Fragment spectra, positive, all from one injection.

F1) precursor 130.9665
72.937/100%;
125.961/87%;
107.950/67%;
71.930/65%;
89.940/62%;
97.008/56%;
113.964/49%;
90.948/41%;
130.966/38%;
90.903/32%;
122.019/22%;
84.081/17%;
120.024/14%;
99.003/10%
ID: Reads as iron adduct ion (FeC2H5NO2+). It comes off at 1.2 min.

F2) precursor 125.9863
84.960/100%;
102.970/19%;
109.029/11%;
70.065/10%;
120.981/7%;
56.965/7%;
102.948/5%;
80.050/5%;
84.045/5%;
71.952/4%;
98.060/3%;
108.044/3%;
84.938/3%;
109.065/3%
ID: Reads as calcium adduct ion (CaC3H4NO2+). It comes off at 1.0 min.

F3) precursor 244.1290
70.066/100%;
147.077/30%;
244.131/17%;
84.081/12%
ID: Ion C10H18N3O4+, likely [M+H]+ of C10H17N3O4; structure open. It comes off at 1.3 min.
Structure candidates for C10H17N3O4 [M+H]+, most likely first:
  12% Pro-Gln, NC(=O)CCC(NC(=O)C1CCCN1)C(=O)O
  8% Pro-Gly-Ala, CC(NC(=O)CNC(=O)C1CCCN1)C(=O)O
  7% COC(=O)CNC(=O)CNC(=O)C1CCCN1 (in silico)
  3% NC(=O)C(CCC(=O)O)NC(=O)C1CCCN1
  70% not listed
Fragment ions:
  244.131: C10H18N3O4+ precursor
  147.077: C5H11N2O3+ (C5H7NO lost)
  84.081: C5H10N+
  70.066: C4H8N+

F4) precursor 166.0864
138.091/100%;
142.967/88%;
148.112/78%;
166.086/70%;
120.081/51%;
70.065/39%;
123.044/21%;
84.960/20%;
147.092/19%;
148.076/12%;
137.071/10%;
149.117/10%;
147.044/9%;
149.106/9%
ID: Ion formula C9H12NO2+; adduct and structure open. It comes off at 1.1 min.

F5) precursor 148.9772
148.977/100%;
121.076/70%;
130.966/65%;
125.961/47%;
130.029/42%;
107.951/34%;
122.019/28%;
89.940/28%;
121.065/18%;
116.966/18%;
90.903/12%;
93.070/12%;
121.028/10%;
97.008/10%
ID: Reads as iron adduct ion (FeC2H7NO3+). It comes off at 1.3 min.

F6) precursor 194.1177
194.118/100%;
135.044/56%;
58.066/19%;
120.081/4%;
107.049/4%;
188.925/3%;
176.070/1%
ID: Tentatively (4-carboxyphenyl)methyl-trimethylazanium, C[N+](C)(C)Cc1ccc(C(=O)O)cc1 (C11H16NO2, [M]+). It comes off at 1.4 min.
Structure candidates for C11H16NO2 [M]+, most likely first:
  57% (4-carboxyphenyl)methyl-trimethylazanium, C[N+](C)(C)Cc1ccc(C(=O)O)cc1
  6% (3-carboxyphenyl)methyl-trimethylazanium, C[N+](C)(C)Cc1cccc(C(=O)O)c1
  37% not listed
Fragment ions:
  194.118: C11H16NO2+ precursor
  135.044: C8H7O2+ (C3H9N lost)
  120.081: C8H10N+ (C3H6O2 lost)
  107.049: C7H7O+ (C4H9NO lost)
  58.066: C3H8N+

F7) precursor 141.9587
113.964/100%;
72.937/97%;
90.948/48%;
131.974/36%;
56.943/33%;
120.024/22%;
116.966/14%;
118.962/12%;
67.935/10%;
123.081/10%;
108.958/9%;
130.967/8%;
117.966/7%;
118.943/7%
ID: Likely inorganic or metal-containing ion. It comes off at 1.2 min.

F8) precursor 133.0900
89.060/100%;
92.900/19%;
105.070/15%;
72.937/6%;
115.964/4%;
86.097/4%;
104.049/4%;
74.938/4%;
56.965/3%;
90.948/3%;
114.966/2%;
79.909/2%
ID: Low-mass fragments fit 105.070 C8H9+. It comes off at 1.1 min.

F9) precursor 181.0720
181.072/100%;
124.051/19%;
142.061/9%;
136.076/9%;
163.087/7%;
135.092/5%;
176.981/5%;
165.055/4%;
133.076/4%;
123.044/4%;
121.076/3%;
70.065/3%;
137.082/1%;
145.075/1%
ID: Tentatively Theophylline, Cn1c(=O)c2[nH]cnc2n(C)c1=O (C7H8N4O2, [M+H]+). It comes off at 1.1 min.

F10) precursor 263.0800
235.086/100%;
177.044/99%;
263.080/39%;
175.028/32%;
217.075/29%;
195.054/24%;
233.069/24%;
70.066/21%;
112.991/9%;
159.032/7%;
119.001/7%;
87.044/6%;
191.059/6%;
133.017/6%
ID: Likely metal adduct ion. It comes off at 1.0 min.

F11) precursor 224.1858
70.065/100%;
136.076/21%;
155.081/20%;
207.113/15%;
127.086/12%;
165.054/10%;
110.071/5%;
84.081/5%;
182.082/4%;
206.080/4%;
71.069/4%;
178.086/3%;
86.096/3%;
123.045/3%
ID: Ion formula probably C10H26NO4+. This scan alone may not settle the call. It comes off at 1.0 min.
Structure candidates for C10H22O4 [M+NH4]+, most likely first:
  10% Triethylene glycol monobutyl ether, CCCCOCCOCCOCCO
  90% not listed
Fragment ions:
  84.081: C5H10N+
  70.065: C4H8N+

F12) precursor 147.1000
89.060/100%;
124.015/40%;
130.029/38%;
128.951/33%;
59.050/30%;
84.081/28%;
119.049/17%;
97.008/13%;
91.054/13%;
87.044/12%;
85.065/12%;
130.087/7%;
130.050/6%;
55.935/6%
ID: Low-mass fragments fit 89.060 C4H9O2+, 87.044 C4H7O2+, 85.065 C5H9O+, 84.081 C5H10N+. It comes off at 1.0 min.

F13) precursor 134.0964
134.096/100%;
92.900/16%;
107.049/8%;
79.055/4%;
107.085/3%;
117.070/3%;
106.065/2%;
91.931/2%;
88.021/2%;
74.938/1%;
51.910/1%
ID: Ion formula C9H12N+; adduct and structure open. It comes off at 1.4 min.

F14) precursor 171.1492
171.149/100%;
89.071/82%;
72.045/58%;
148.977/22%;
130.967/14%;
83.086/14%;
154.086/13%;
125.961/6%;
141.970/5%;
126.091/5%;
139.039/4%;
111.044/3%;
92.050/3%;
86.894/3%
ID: Tentatively 3-Cyclohexyl-1,1-dimethylurea, CN(C)C(=O)NC1CCCCC1 (C9H18N2O, [M+H]+). It comes off at 1.3 min.
Structure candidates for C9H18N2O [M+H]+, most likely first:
  59% 3-Cyclohexyl-1,1-dimethylurea, CN(C)C(=O)NC1CCCCC1
  41% not listed
Fragment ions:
  171.149: C9H19N2O+ precursor
  126.091: C7H12NO+ (C2H7N lost)
  89.071: C3H9N2O+ (C6H10 lost)
  83.086: C6H11+ (C3H8N2O lost)
  72.045: C3H6NO+ (C6H13N lost)

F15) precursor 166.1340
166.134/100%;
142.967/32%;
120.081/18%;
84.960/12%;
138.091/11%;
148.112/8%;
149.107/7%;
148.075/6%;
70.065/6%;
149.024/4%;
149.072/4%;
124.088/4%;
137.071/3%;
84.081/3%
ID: Ion formula probably C9H16N3+. This spectrum alone may not be enough to confirm it. It comes off at 1.1 min.

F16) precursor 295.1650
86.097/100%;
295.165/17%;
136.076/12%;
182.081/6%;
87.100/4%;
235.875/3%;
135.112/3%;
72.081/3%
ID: Tentatively H-Leu-Tyr-OH, CC(C)CC(N)C(=O)NC(Cc1ccc(O)cc1)C(=O)O or a related isomer (C15H22N2O4, [M+H]+). It comes off at 1.2 min.
Structure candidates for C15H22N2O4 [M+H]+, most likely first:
  65% H-Leu-Tyr-OH, CC(C)CC(N)C(=O)NC(Cc1ccc(O)cc1)C(=O)O
  11% Ile-Tyr, CCC(C)C(N)C(=O)NC(Cc1ccc(O)cc1)C(=O)O
  24% not listed
Fragment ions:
  295.165: C15H23N2O4+ precursor
  182.081: C9H12NO3+
  136.076: C8H10NO+
  86.097: C5H12N+

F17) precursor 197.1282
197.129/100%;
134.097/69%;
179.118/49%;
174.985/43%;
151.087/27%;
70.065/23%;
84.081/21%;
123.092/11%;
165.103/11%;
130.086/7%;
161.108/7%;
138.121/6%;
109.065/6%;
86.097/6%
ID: Ion C10H17N2O2+, likely [M+H]+ of C10H16N2O2; structure open. It comes off at 1.4 min.
Structure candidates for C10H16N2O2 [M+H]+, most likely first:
  41% alpha-Amino-1H-pyrrole-1-hexanoic acid, NC(CCCCn1cccc1)C(=O)O
  6% Amyclenomycin, NC1C=CC(CCC(N)C(=O)O)C=C1
  53% not listed
Fragment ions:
  197.129: C10H17N2O2+ precursor
  179.118: C10H15N2O+ (H2O lost)
  165.103: C9H13N2O+ (CH4O lost)
  161.108: C10H13N2+ (2 H2O lost)
  151.087: C8H11N2O+ (C2H6O lost)
  134.097: C9H12N+ (CH5NO2 lost)
  130.086: C6H12NO2+ (C4H5N lost)
  123.092: C7H11N2+ (C3H6O2 lost)
  109.065: C7H9O+ (C3H8N2O lost)
  86.097: C5H12N+
  84.081: C5H10N+
  70.065: C4H8N+

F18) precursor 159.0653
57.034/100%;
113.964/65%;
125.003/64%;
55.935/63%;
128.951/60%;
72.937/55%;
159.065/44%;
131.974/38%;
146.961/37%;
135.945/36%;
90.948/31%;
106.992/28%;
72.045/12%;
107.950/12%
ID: Ion formula probably C7H11O4+. This scan alone may not settle the call. It comes off at 1.3 min.

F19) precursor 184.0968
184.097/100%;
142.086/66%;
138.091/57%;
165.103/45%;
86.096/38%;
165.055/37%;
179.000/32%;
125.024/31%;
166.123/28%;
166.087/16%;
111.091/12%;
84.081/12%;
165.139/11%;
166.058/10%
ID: Ion C9H14NO3+, likely [M+H]+ of C9H13NO3; structure open. Class: Carboxylic acids and derivatives. It comes off at 1.1 min.
Fragment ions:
  184.097: C9H14NO3+ precursor
  166.087: C9H12NO2+ (H2O lost)
  142.086: C7H12NO2+ (C2H2O lost)
  138.091: C8H12NO+ (CH2O2 lost)
  125.024: C6H5O3+ (C3H9N lost)
  86.096: C5H12N+ (C4H2O3 lost)
  84.081: C5H10N+

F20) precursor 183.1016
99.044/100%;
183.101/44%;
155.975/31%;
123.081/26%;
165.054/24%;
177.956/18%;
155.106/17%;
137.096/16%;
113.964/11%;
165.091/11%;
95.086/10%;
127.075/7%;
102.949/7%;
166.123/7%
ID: Ion C10H15O3+, likely [M+H]+ of C10H14O3; structure open. It comes off at 1.5 min.
Fragment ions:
  183.101: C10H15O3+ precursor
  165.091: C10H13O2+ (H2O lost)
  155.106: C9H15O2+ (CO lost)
  137.096: C9H13O+ (CH2O2 lost)
  127.075: C7H11O2+ (C3H4O lost)
  123.081: C8H11O+ (C2H4O2 lost)
  99.044: C5H7O2+ (C5H8O lost)
  95.086: C7H11+ (C3H4O3 lost)

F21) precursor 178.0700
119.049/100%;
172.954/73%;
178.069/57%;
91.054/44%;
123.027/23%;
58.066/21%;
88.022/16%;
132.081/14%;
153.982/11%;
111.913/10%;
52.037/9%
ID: Low-mass fragments fit 132.081 C9H10N+, 91.054 C7H7+, 58.066 C3H8N+. It comes off at 1.3 min.

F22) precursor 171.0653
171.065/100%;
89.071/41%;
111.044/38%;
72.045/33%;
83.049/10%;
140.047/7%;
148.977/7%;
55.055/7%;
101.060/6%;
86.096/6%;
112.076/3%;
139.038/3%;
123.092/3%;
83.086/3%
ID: Precursor loses C2H4O2 to 111.044. Low-mass fragments fit 111.044 C6H7O2+, 101.060 C5H9O2+, 89.071 C3H9N2O+, 83.086 C6H11+, 83.049 C5H7O+, 55.055 C4H7+. It comes off at 1.1 min.

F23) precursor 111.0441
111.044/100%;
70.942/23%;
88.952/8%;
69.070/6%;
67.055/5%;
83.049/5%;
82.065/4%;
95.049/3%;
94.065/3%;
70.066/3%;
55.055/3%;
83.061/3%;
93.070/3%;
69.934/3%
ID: Precursor loses CO to 83.049, CO2 to 67.055. Low-mass fragments fit 95.049 C6H7O+, 83.049 C5H7O+, 67.055 C5H7+, 55.055 C4H7+. It comes off at 1.2 min.

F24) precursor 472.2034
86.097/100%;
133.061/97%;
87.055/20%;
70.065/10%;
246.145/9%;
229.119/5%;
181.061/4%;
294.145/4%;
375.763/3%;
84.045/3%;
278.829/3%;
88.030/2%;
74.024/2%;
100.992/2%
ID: Ion formula probably C19H30N5O9+. It comes off at 1.0 min.
Structure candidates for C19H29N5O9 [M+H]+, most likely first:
  15% CC(C)CC(NC(=O)C(CC(=O)O)NC(=O)C1CCC(=O)N1)C(=O)NC(CC(N)=O)C(=O)O (in silico)
  85% not listed
Fragment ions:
  246.145: C10H20N3O4+
  229.119: C10H17N2O4+
  133.061: C4H9N2O3+
  87.055: C3H7N2O+
  86.097: C5H12N+
  70.065: C4H8N+

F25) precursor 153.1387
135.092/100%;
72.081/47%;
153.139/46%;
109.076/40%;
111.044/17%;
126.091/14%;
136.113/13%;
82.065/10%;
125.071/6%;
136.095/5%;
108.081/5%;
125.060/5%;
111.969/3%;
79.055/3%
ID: Ion formula C9H17N2+; adduct and structure open. It comes off at 1.2 min.

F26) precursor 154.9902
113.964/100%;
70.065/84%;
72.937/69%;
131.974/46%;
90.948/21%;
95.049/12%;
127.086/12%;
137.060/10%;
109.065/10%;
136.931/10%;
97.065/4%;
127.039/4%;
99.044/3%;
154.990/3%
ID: Reads as iron adduct ion (FeC4H7N2O+). It comes off at 1.4 min.

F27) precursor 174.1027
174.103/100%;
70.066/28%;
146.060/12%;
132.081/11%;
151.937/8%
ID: Ion C10H12N3+, likely [M+H]+ of C10H11N3; structure open. This scan alone may not settle the call. It comes off at 1.2 min.
Structure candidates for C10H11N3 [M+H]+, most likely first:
  4% 4,7-dimethylquinazolin-2-amine, Cc1ccc2c(C)nc(N)nc2c1
  4% 1,2-dimethylquinazolin-4-imine, Cc1nc(=N)c2ccccc2n1C
  3% C=CNC1=NC=C(CC#N)C1=CC
  89% not listed
Fragment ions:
  174.103: C10H12N3+ precursor
  132.081: C9H10N+ (CH2N2 lost)
  70.066: C4H8N+

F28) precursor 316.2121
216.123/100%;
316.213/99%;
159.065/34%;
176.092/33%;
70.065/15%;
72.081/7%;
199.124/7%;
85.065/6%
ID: Tentatively COC(=O)CCC(=O)OCCN1C(C)(C)CC(O)CC1(C)C (C16H29NO5, [M+H]+). It comes off at 1.3 min.
Structure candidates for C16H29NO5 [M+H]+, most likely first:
  63% COC(=O)CCC(=O)OCCN1C(C)(C)CC(O)CC1(C)C
  6% C=C(CC(=O)OC)OOCCN1C(C)(C)CC(O)CC1(C)C
  3% COC(=O)CCC(=O)OCCN1C(C)(C)CCC(O)C1(C)C
  28% not listed
Fragment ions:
  316.213: C16H30NO5+ precursor
  216.123: C10H18NO4+
  176.092: C7H14NO4+
  159.065: C7H11O4+
  85.065: C5H9O+
  72.081: C4H10N+
  70.065: C4H8N+

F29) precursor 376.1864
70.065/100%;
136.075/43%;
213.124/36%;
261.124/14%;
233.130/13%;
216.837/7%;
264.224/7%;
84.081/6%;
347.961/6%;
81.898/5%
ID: Likely Tyr-Pro-Pro, NC(Cc1ccc(O)cc1)C(=O)N1CCCC1C(=O)N1CCCC1C(=O)O or a close isomer (C19H25N3O5, [M+H]+). Class: Polypeptides. It comes off at 1.2 min.
Structure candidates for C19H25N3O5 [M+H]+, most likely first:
  74% Tyr-Pro-Pro, NC(Cc1ccc(O)cc1)C(=O)N1CCCC1C(=O)N1CCCC1C(=O)O
  26% not listed
Fragment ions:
  261.124: C14H17N2O3+
  213.124: C10H17N2O3+
  136.075: C8H10NO+
  84.081: C5H10N+
  70.065: C4H8N+

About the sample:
Sample origin: Homo sapiens
Instrument: Q Exactive
Preparation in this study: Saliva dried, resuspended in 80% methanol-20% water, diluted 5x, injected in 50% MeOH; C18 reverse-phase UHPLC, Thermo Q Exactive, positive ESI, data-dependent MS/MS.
Time: 19:00 h
Material: saliva
Extract: 80% methanol
Study: SEED - Saliva Dataset
Repository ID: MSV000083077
